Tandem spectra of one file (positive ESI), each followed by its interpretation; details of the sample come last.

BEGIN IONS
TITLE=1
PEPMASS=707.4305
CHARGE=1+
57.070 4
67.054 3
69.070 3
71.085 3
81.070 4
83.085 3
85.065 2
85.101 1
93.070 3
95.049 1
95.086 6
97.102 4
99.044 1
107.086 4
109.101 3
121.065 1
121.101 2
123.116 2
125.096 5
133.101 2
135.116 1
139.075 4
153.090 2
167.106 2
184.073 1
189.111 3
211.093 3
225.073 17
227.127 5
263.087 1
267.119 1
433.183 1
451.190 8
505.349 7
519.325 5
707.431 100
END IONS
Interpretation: Small ions: 139.075 C8H11O2+, 135.116 C10H15+, 133.101 C10H13+, 121.065 C8H9O+, 109.101 C8H13+, 107.086 C8H11+, 99.044 C5H7O2+, 97.102 C7H13+, 95.086 C7H11+, 95.049 C6H7O+, 93.070 C7H9+, 85.101 C6H13+, 85.065 C5H9O+, 83.085 C6H11+, 81.070 C6H9+, 71.085 C5H11+, 69.070 C5H9+, 67.054 C5H7+, 57.070 C4H9+. Formula: undetermined. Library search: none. Observed at 8.7 min.

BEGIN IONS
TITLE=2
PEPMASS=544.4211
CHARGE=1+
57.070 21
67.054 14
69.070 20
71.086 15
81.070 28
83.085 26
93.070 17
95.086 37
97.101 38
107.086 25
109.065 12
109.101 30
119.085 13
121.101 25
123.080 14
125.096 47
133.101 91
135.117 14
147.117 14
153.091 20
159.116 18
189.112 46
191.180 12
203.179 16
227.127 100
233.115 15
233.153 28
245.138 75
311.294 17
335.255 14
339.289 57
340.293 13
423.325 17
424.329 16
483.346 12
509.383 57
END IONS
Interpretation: Best ion formula, uncertain: C30H58NO7+. Observed at 8.7 min.
Assigned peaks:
- 57.070 = C4H9+
- 67.054 = C5H7+
- 69.070 = C5H9+
- 71.086 = C5H11+
- 81.070 = C6H9+
- 83.085 = C6H11+
- 93.070 = C7H9+
- 95.086 = C7H11+
- 97.101 = C7H13+
- 107.086 = C8H11+
- 109.065 = C7H9O+
- 109.101 = C8H13+
- 119.085 = C9H11+
- 123.080 = C8H11O+
- 133.101 = C10H13+
- 135.117 = C10H15+
- 147.117 = C11H15+
- 153.091 = C9H13O2+
- 159.116 = C12H15+
- 189.112 = C9H17O4+
- 191.180 = C14H23+
- 203.179 = C15H23+
- 227.127 = C12H19O4+
- 233.153 = C15H21O2+
- 245.138 = C12H21O5+
- 311.294 = C20H39O2+
- 339.289 = C21H39O3+
- 509.383 = C30H53O6+ (loss of H2O + NH3)

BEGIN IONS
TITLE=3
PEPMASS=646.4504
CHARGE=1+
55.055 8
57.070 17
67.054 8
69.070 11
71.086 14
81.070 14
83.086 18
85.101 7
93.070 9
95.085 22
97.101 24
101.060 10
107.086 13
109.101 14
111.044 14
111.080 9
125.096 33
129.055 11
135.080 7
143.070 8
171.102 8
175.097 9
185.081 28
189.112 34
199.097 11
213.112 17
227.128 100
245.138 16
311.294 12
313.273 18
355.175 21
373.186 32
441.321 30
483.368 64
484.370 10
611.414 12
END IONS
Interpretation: Best ion formula, uncertain: C34H64NO10+. Observed at 8.7 min.
Assigned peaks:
- 55.055 = C4H7+
- 57.070 = C4H9+
- 67.054 = C5H7+
- 69.070 = C5H9+
- 71.086 = C5H11+
- 81.070 = C6H9+
- 83.086 = C6H11+
- 85.101 = C6H13+
- 93.070 = C7H9+
- 95.085 = C7H11+
- 97.101 = C7H13+
- 101.060 = C5H9O2+
- 107.086 = C8H11+
- 109.101 = C8H13+
- 111.044 = C6H7O2+
- 111.080 = C7H11O+
- 129.055 = C6H9O3+
- 135.080 = C9H11O+
- 143.070 = C7H11O3+
- 171.102 = C9H15O3+
- 175.097 = C8H15O4+
- 185.081 = C9H13O4+
- 189.112 = C9H17O4+
- 199.097 = C10H15O4+
- 213.112 = C11H17O4+
- 227.128 = C12H19O4+
- 245.138 = C12H21O5+
- 311.294 = C20H39O2+
- 313.273 = C19H37O3+
- 355.175 = C18H27O7+
- 373.186 = C18H29O8+
- 441.321 = C25H45O6+
- 483.368 = C28H51O6+
- 611.414 = C34H59O9+ (loss of H2O + NH3)

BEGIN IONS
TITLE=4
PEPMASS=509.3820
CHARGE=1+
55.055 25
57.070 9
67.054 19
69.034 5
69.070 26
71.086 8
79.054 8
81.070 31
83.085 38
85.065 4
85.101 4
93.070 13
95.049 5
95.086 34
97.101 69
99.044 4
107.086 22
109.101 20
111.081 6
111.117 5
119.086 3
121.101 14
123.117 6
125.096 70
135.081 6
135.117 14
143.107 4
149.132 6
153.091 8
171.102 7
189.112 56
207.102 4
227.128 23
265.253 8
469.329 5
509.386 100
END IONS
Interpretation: Best ion formula, uncertain: C30H53O6+. Confidence 0.59. Observed at 8.7 min.
Assigned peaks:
- 55.055 = C4H7+
- 57.070 = C4H9+
- 67.054 = C5H7+
- 69.034 = C4H5O+
- 69.070 = C5H9+
- 71.086 = C5H11+
- 79.054 = C6H7+
- 81.070 = C6H9+
- 83.085 = C6H11+
- 85.065 = C5H9O+
- 85.101 = C6H13+
- 93.070 = C7H9+
- 95.049 = C6H7O+
- 95.086 = C7H11+
- 97.101 = C7H13+
- 99.044 = C5H7O2+
- 107.086 = C8H11+
- 109.101 = C8H13+
- 111.081 = C7H11O+
- 111.117 = C8H15+
- 119.086 = C9H11+
- 123.117 = C9H15+
- 135.081 = C9H11O+
- 135.117 = C10H15+
- 143.107 = C8H15O2+
- 149.132 = C11H17+
- 153.091 = C9H13O2+
- 171.102 = C9H15O3+
- 189.112 = C9H17O4+
- 207.102 = C12H15O3+
- 227.128 = C12H19O4+
- 265.253 = C18H33O+
- 509.386 = C30H53O6+ (precursor)

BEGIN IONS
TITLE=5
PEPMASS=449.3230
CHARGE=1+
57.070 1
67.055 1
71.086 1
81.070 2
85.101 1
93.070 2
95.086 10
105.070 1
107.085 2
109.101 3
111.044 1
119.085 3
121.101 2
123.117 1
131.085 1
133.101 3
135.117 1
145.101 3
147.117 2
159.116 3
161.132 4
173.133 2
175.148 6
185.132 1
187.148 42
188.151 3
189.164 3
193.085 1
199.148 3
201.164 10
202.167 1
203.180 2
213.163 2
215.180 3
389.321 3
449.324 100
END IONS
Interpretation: C25H46NaO5+; most likely C25H46O5 as [M+Na]+. No structure assigned. A better scan would help confirm this. Confidence 0.72. Observed at 8.7 min.
Assigned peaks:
- 81.070 = C6H9+
- 95.086 = C7H11+
- 107.085 = C8H11+
- 109.101 = C8H13+
- 119.085 = C9H11+
- 133.101 = C10H13+
- 145.101 = C11H13+
- 147.117 = C11H15+
- 159.116 = C12H15+
- 161.132 = C12H17+
- 173.133 = C13H17+
- 175.148 = C13H19+
- 187.148 = C14H19+
- 189.164 = C14H21+
- 199.148 = C15H19+
- 201.164 = C15H21+
- 213.163 = C16H21+
- 215.180 = C16H23+
- 449.324 = C25H46NaO5+ (precursor)

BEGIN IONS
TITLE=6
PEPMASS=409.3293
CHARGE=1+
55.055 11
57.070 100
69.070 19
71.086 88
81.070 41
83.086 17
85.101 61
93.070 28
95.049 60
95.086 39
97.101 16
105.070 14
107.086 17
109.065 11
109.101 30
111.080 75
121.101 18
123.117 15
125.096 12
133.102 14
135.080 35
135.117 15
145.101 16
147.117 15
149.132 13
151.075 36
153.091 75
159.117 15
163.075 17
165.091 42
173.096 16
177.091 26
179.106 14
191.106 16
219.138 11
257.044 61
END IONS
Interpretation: Small ions: 165.091 C10H13O2+, 159.117 C12H15+, 153.091 C9H13O2+, 151.075 C9H11O2+, 149.132 C11H17+, 147.117 C11H15+, 145.101 C11H13+, 135.117 C10H15+, 135.080 C9H11O+, 133.102 C10H13+, 123.117 C9H15+, 111.080 C7H11O+, 109.101 C8H13+, 109.065 C7H9O+, 107.086 C8H11+, 105.070 C8H9+, 97.101 C7H13+, 95.086 C7H11+, 95.049 C6H7O+, 93.070 C7H9+, 85.101 C6H13+, 83.086 C6H11+, 81.070 C6H9+, 71.086 C5H11+, 69.070 C5H9+, 57.070 C4H9+, 55.055 C4H7+. Formula: undetermined. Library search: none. Observed at 8.7 min.

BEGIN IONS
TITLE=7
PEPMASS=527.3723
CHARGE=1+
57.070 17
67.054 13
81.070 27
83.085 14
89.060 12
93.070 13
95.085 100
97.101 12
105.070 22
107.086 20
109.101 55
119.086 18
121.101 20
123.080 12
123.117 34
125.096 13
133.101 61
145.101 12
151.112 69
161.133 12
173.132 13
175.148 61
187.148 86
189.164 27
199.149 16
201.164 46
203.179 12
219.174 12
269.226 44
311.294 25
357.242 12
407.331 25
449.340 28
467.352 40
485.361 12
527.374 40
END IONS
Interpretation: The ion is C33H51O5+. A better scan would help confirm this. Confidence 0.93. Observed at 8.7 min.
Assigned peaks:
- 57.070 = C4H9+
- 67.054 = C5H7+
- 81.070 = C6H9+
- 83.085 = C6H11+
- 93.070 = C7H9+
- 95.085 = C7H11+
- 97.101 = C7H13+
- 105.070 = C8H9+
- 107.086 = C8H11+
- 109.101 = C8H13+
- 119.086 = C9H11+
- 123.080 = C8H11O+
- 123.117 = C9H15+
- 133.101 = C10H13+
- 145.101 = C11H13+
- 151.112 = C10H15O+
- 161.133 = C12H17+
- 173.132 = C13H17+
- 175.148 = C13H19+
- 187.148 = C14H19+
- 189.164 = C14H21+
- 199.149 = C15H19+
- 201.164 = C15H21+
- 203.179 = C15H23+
- 219.174 = C15H23O+
- 269.226 = C20H29+
- 311.294 = C20H39O2+
- 357.242 = C23H33O3+
- 407.331 = C29H43O+
- 449.340 = C31H45O2+ (loss of C2H6O3)
- 467.352 = C31H47O3+ (loss of C2H4O2)
- 485.361 = C31H49O4+ (loss of C2H2O)
- 527.374 = C33H51O5+ (precursor)

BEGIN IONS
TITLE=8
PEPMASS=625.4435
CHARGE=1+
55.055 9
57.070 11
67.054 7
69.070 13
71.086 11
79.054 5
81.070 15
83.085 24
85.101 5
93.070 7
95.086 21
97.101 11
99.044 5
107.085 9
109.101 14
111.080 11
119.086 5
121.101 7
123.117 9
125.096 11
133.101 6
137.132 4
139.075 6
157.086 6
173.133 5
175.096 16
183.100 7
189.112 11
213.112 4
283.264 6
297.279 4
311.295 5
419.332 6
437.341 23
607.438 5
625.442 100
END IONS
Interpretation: Small ions: 173.133 C13H17+, 157.086 C8H13O3+, 139.075 C8H11O2+, 137.132 C10H17+, 133.101 C10H13+, 123.117 C9H15+, 119.086 C9H11+, 111.080 C7H11O+, 109.101 C8H13+, 107.085 C8H11+, 99.044 C5H7O2+, 97.101 C7H13+, 95.086 C7H11+, 93.070 C7H9+, 85.101 C6H13+, 83.085 C6H11+, 81.070 C6H9+, 79.054 C6H7+, 71.086 C5H11+, 69.070 C5H9+, 67.054 C5H7+, 57.070 C4H9+, 55.055 C4H7+. Candidate ion formulas, none certain: C37H62NaO6+ 0.18. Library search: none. Observed at 8.7 min.

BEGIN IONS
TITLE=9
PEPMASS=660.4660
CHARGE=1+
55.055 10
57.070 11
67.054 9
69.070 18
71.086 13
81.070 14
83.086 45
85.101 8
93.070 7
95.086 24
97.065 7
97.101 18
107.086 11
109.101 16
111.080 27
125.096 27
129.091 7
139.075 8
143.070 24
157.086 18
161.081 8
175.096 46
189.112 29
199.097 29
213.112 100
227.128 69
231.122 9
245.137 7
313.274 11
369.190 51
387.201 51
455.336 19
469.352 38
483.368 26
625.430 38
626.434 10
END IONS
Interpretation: Best ion formula, uncertain: C35H66NO10+. Observed at 8.8 min.
Assigned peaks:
- 55.055 = C4H7+
- 57.070 = C4H9+
- 67.054 = C5H7+
- 69.070 = C5H9+
- 71.086 = C5H11+
- 81.070 = C6H9+
- 83.086 = C6H11+
- 85.101 = C6H13+
- 93.070 = C7H9+
- 95.086 = C7H11+
- 97.065 = C6H9O+
- 97.101 = C7H13+
- 107.086 = C8H11+
- 109.101 = C8H13+
- 111.080 = C7H11O+
- 129.091 = C7H13O2+
- 139.075 = C8H11O2+
- 143.070 = C7H11O3+
- 157.086 = C8H13O3+
- 161.081 = C7H13O4+
- 175.096 = C8H15O4+
- 189.112 = C9H17O4+
- 199.097 = C10H15O4+
- 213.112 = C11H17O4+
- 227.128 = C12H19O4+
- 231.122 = C11H19O5+
- 245.137 = C12H21O5+
- 313.274 = C19H37O3+
- 387.201 = C19H31O8+
- 455.336 = C26H47O6+
- 469.352 = C27H49O6+
- 483.368 = C28H51O6+
- 625.430 = C35H61O9+ (loss of H2O + NH3)

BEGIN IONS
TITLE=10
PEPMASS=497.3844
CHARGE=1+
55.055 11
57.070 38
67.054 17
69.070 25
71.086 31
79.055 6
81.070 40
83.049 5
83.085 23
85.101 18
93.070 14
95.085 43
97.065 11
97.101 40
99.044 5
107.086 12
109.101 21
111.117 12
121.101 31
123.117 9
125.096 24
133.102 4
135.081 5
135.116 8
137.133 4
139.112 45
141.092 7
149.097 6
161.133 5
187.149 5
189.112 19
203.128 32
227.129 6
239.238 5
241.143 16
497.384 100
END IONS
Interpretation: Candidate ion formulas, none certain: C29H53O6+ 0.56; C30H49N4O2+ 0.08. If right, neutral C29H52O6, [M+H]+. Under C29H53O6+: fragments: 241.143 C13H21O4+, 203.128 C10H19O4+, 189.112 C9H17O4+, 187.149 C14H19+, 161.133 C12H17+, 149.097 C10H13O+, 141.092 C8H13O2+, 139.112 C9H15O+, 137.133 C10H17+, 135.116 C10H15+, 135.081 C9H11O+, 133.102 C10H13+, 123.117 C9H15+, 111.117 C8H15+, 109.101 C8H13+, 107.086 C8H11+, 99.044 C5H7O2+, 97.101 C7H13+, 97.065 C6H9O+, 95.085 C7H11+, 93.070 C7H9+, 85.101 C6H13+, 83.085 C6H11+, 83.049 C5H7O+, 81.070 C6H9+, 79.055 C6H7+, 71.086 C5H11+, 69.070 C5H9+, 67.054 C5H7+, 57.070 C4H9+, 55.055 C4H7+. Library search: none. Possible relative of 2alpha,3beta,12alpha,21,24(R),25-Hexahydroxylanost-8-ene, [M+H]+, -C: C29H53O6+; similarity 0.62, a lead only. Observed at 8.8 min.

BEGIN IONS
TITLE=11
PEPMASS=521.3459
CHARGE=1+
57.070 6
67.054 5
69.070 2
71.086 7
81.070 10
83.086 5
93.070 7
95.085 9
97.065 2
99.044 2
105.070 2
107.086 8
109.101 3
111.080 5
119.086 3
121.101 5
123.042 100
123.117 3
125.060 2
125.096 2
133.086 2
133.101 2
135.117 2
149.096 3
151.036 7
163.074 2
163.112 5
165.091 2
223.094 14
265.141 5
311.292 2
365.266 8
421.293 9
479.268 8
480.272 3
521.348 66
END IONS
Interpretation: Small ions: 163.112 C11H15O+, 111.080 C7H11O+, 107.086 C8H11+, 95.085 C7H11+, 93.070 C7H9+, 81.070 C6H9+, 71.086 C5H11+, 57.070 C4H9+. Formula: undetermined. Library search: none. Observed at 8.8 min.

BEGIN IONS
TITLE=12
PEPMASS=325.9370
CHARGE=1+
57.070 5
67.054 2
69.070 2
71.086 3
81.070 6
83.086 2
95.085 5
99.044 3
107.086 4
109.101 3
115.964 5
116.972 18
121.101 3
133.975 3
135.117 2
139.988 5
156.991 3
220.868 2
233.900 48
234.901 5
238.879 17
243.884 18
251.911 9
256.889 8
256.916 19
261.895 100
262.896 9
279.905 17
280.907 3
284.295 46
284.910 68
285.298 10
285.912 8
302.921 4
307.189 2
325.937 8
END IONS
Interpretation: Reads as inorganic or metal-containing ion. Confidence 0.80. Observed at 8.8 min.

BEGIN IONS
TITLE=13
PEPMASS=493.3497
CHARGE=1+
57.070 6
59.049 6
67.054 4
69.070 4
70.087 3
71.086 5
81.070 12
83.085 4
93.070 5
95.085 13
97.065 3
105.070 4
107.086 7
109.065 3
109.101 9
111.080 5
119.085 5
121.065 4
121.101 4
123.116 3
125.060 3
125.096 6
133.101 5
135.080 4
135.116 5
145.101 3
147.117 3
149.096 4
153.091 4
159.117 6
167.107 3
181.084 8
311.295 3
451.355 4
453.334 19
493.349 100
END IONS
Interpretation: C27H50NaO6+; most likely C27H50O6 as [M+Na]+. No structure assigned. A better scan would help confirm this. Confidence 0.70. Observed at 8.8 min.
Assigned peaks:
- 57.070 = C4H9+
- 59.049 = C3H7O+
- 67.054 = C5H7+
- 69.070 = C5H9+
- 71.086 = C5H11+
- 81.070 = C6H9+
- 83.085 = C6H11+
- 93.070 = C7H9+
- 95.085 = C7H11+
- 97.065 = C6H9O+
- 105.070 = C8H9+
- 107.086 = C8H11+
- 109.065 = C7H9O+
- 109.101 = C8H13+
- 111.080 = C7H11O+
- 119.085 = C9H11+
- 121.065 = C8H9O+
- 123.116 = C9H15+
- 125.060 = C7H9O2+
- 133.101 = C10H13+
- 135.080 = C9H11O+
- 135.116 = C10H15+
- 145.101 = C11H13+
- 147.117 = C11H15+
- 149.096 = C10H13O+
- 153.091 = C9H13O2+
- 159.117 = C12H15+
- 167.107 = C10H15O2+
- 181.084 = C8H14NaO3+
- 493.349 = C27H50NaO6+ (precursor)

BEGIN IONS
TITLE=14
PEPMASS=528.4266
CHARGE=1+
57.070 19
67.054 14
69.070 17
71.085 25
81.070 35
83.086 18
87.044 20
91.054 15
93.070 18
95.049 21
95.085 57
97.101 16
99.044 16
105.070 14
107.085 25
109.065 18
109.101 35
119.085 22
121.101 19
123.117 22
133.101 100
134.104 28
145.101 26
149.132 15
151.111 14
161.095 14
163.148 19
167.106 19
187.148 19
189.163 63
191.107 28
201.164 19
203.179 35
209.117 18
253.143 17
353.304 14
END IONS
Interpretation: Best ion formula, uncertain: C30H58NO6+. A better scan would help confirm this. Confidence 0.72. Observed at 8.8 min.
Assigned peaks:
- 57.070 = C4H9+
- 67.054 = C5H7+
- 69.070 = C5H9+
- 71.085 = C5H11+
- 81.070 = C6H9+
- 83.086 = C6H11+
- 87.044 = C4H7O2+
- 91.054 = C7H7+
- 93.070 = C7H9+
- 95.049 = C6H7O+
- 95.085 = C7H11+
- 97.101 = C7H13+
- 99.044 = C5H7O2+
- 105.070 = C8H9+
- 107.085 = C8H11+
- 109.065 = C7H9O+
- 109.101 = C8H13+
- 119.085 = C9H11+
- 123.117 = C9H15+
- 133.101 = C10H13+
- 145.101 = C11H13+
- 149.132 = C11H17+
- 151.111 = C10H15O+
- 161.095 = C11H13O+
- 163.148 = C12H19+
- 167.106 = C10H15O2+
- 187.148 = C14H19+
- 189.163 = C14H21+
- 191.107 = C12H15O2+
- 201.164 = C15H21+
- 203.179 = C15H23+
- 209.117 = C12H17O3+
- 253.143 = C14H21O4+

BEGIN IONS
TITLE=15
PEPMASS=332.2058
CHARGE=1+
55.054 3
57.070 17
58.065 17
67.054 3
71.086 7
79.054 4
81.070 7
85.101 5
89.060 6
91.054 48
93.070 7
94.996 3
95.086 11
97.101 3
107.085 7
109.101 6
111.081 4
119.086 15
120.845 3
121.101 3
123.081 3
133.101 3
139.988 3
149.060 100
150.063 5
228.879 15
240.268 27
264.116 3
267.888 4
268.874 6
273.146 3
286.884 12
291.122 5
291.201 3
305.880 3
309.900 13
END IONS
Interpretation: Small ions: 119.086 C9H11+, 109.101 C8H13+, 107.085 C8H11+, 95.086 C7H11+, 93.070 C7H9+, 91.054 C7H7+, 89.060 C4H9O2+, 81.070 C6H9+, 71.086 C5H11+, 58.065 C3H8N+, 57.070 C4H9+. Commonly read as 91.054 (benzyl or tropylium), though other structures fit. Candidate ion formulas, none certain: C16H30NO6+ 0.21. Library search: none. Observed at 8.8 min.

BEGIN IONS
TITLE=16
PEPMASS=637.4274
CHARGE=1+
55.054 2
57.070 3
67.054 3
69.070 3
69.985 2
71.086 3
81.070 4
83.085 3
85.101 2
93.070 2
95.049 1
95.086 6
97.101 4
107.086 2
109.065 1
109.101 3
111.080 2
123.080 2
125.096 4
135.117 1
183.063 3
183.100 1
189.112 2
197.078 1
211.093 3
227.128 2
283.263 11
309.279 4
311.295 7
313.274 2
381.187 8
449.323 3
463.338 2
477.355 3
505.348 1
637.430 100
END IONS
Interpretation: Best ion formula, uncertain: C34H62NaO9+. Observed at 8.9 min.
Assigned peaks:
- 55.054 = C4H7+
- 57.070 = C4H9+
- 67.054 = C5H7+
- 69.070 = C5H9+
- 71.086 = C5H11+
- 81.070 = C6H9+
- 83.085 = C6H11+
- 85.101 = C6H13+
- 93.070 = C7H9+
- 95.049 = C6H7O+
- 95.086 = C7H11+
- 97.101 = C7H13+
- 107.086 = C8H11+
- 109.065 = C7H9O+
- 109.101 = C8H13+
- 111.080 = C7H11O+
- 123.080 = C8H11O+
- 135.117 = C10H15+
- 183.063 = C7H12NaO4+
- 189.112 = C9H17O4+
- 197.078 = C8H14NaO4+
- 211.093 = C9H16NaO4+
- 227.128 = C12H19O4+
- 283.263 = C18H35O2+
- 309.279 = C20H37O2+
- 311.295 = C20H39O2+
- 313.274 = C19H37O3+
- 381.187 = C18H30NaO7+
- 449.323 = C25H46NaO5+
- 463.338 = C26H48NaO5+
- 477.355 = C27H50NaO5+
- 505.348 = C28H50NaO6+
- 637.430 = C34H62NaO9+ (precursor)

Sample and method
Mass spectrometer: Q Exactive
Study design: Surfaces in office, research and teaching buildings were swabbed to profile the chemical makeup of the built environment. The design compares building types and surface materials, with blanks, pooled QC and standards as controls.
Method: C18 positive ESI Q Exactive Plus
Run type: blank
Project: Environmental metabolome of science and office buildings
Tags: built environment
